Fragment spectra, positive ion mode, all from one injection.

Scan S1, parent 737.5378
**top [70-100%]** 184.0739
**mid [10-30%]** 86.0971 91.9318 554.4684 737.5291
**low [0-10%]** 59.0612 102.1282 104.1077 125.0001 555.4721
Small ions: 102.1282 C6H16N+, 86.0971 C5H12N+, 59.0612 C2H7N2+. Elutes at 11.9 min.

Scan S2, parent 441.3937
**top [70-100%]** 59.0613
**high [30-70%]** 57.0708 [C4H9+] 71.0865 [C5H11+] 91.9320 101.0604 [C5H9O2+] 129.0549 [C6H9O3+]
**mid [10-30%]** 85.1018 [C6H13+] 111.0447 [C6H7O2+] 147.0655 [C6H11O4+]
**low [0-10%]** 88.1129
Ion C27H53O4+, likely [M+H]+ of C27H52O4; structure open. Likely class: Fatty Acyls. (p = 0.89). Elutes at 11.9 min.
Ranked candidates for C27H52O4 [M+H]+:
CCCCCCCCCCCCCOC(=O)CCCCC(=O)OCCCCCCCC (in silico): 0.14
not listed: 0.86

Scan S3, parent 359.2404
**top [70-100%]** 359.2413 [C17H36NaO6+ (precursor)]
**mid [10-30%]** 57.0707 [C4H9+]
**low [0-10%]** 71.0863 [C5H11+] 81.0707 [C6H9+] 83.0863 [C6H11+] 85.1017 [C6H13+] 88.1128 95.0861 [C7H11+] 174.8591 341.3064
Ion C17H36NaO6+, likely [M+Na]+ of C17H36O6; structure open. Likely class: Organooxygen compounds. Another ion of the same compound would help confirm this. (p = 0.88). Elutes at 11.8 min.

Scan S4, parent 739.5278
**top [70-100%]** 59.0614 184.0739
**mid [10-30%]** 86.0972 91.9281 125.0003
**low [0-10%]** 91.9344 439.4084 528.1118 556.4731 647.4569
Small ions: 86.0972 C5H12N+, 59.0614 C2H7N2+. Elutes at 11.8 min.

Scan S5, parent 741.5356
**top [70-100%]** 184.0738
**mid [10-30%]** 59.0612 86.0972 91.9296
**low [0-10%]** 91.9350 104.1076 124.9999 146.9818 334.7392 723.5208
Small ions: 86.0972 C5H12N+, 59.0612 C2H7N2+. Elutes at 11.7 min.

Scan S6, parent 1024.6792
**top [70-100%]** 264.2690 [C18H34N+]
**high [30-70%]** 520.5101
**mid [10-30%]** 184.0738 252.2688 [C17H34N+] 265.2726 282.2798 [C18H36NO+]
**low [0-10%]** 82.0659 [C5H8N+] 91.9324 521.5156 1006.6712 [C52H96NO17+ (loss of H2O)]
Ion C52H98NO18+, likely [M+H]+ of C52H97NO18; structure open. Likely class: Sphingolipids. (p = 0.99). Elutes at 11.7 min.
Ranked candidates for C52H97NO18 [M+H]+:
CCCCCCCCCCCCCC=CC(O)C(COC1OC(CO)C(OC2OC(CO)C(OC3OC(CO)C(O)C(O)C3O)C(O)C2O)C(O)C1O)NC(=O)CCCCCCCCCCCCCCC: 0.30
iGb3Cer d18:1/16:0, CCCCCCCCCCCCCC=CC(O)C(COC1OC(CO)C(OC2OC(CO)C(O)C(OC3OC(CO)C(O)C(O)C3O)C2O)C(O)C1O)NC(=O)CCCCCCCCCCCCCCC: 0.16
CCCCCCCCCCCCCC=CC(O)C(COC1OC(COC2OC(COC3OC(CO)C(O)C(O)C3O)C(O)C(O)C2O)C(O)C(O)C1O)NC(=O)CCCCCCCCCCCCCCC: 0.07
not listed: 0.47

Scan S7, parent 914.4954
**top [70-100%]** 184.0739
**mid [10-30%]** 86.0972 [C5H12N+] 125.0004
**low [0-10%]** 146.9823 185.0772 778.5343 914.5041 [C48H78KNO11P+ (precursor)]
Ion C48H78KNO11P+, likely [M+K]+ of C48H78NO11P; structure open. (p = 0.72). Elutes at 11.6 min.

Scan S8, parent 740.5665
**top [70-100%]** 184.0739
**mid [10-30%]** 59.0614 86.0972 [C5H12N+] 125.0005 [C2H6O4P+]
**low [0-10%]** 60.0816 104.1077 723.5244 740.5558 [C42H79NO7P+ (precursor)]
Likely the lipid PC O-34:4 (C42H78NO7P, [M+H]+). (p = 0.87). Elutes at 11.8 min.

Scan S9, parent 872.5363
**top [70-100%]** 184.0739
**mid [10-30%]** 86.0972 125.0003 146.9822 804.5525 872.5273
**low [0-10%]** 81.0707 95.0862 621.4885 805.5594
Small ions: 86.0972 C5H12N+, 81.0707 C6H9+. Elutes at 11.6 min.

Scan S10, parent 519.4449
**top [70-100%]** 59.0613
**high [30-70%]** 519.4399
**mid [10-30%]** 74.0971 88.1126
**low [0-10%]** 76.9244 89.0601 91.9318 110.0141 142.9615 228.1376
Small ions: 88.1126 C5H14N+, 74.0971 C4H12N+, 59.0613 C2H7N2+. Elutes at 11.8 min.

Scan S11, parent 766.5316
**top [70-100%]** 146.9822 [C2H5NaO4P+] 184.0739
**high [30-70%]** 86.0973 [C5H12N+] 766.5387 [C41H78NNaO8P+ (precursor)]
**mid [10-30%]** 67.0551 [C5H7+] 81.0707 [C6H9+] 95.0860 [C7H11+] 561.4895 583.4691 707.4617 [C38H69NaO8P+ (loss of C3H9N)]
Composition C41H78NNaO8P+; not identified further. A better scan would help confirm this. (p = 0.91). Elutes at 11.9 min.

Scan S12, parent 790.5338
**top [70-100%]** 184.0740
**high [30-70%]** 86.0974 [C5H12N+]
**mid [10-30%]** 146.9821 790.5408 [C45H77NO8P+ (precursor)]
**low [0-10%]** 71.0740 91.9290 95.0858 125.0004 [C2H6O4P+] 607.4683 758.5676
Ion formula probably C45H77NO8P+. Elutes at 11.5 min.

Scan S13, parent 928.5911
**top [70-100%]** 184.0739 651.5364
**mid [10-30%]** 86.0972 91.0550 [C7H7+] 95.0861 [C7H11+] 652.5397
**low [0-10%]** 71.0863 [C5H11+] 81.0705 [C6H9+] 91.9296 185.0770
Ion formula probably C49H87NO13P+. A better scan would help confirm this. (p = 0.80). Elutes at 11.7 min.

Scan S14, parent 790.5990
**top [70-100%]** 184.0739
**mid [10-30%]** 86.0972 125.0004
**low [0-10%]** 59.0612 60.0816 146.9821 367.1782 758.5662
Small ions: 86.0972 C5H12N+, 59.0612 C2H7N2+. Elutes at 11.8 min.

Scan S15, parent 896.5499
**top [70-100%]** 184.0739 828.5532
**high [30-70%]** 86.0972 [C5H12N+] 146.9822 [C2H5NaO4P+] 645.4880
**mid [10-30%]** 125.0002 646.4929 769.4846 829.5557
**low [0-10%]** 71.0739
Ion formula probably C49H80NNaO10P+. Another ion of the same compound would help confirm this. (p = 0.54). Elutes at 11.9 min.

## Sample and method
Organism or sample type: Homo sapiens
Acquired on: Q-Exactive
Preparation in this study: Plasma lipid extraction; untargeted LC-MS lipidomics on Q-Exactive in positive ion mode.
Clinical group: early-stage lung cancer
Method: positive mode LC-MS, Q-Exactive
Material: plasma
Title: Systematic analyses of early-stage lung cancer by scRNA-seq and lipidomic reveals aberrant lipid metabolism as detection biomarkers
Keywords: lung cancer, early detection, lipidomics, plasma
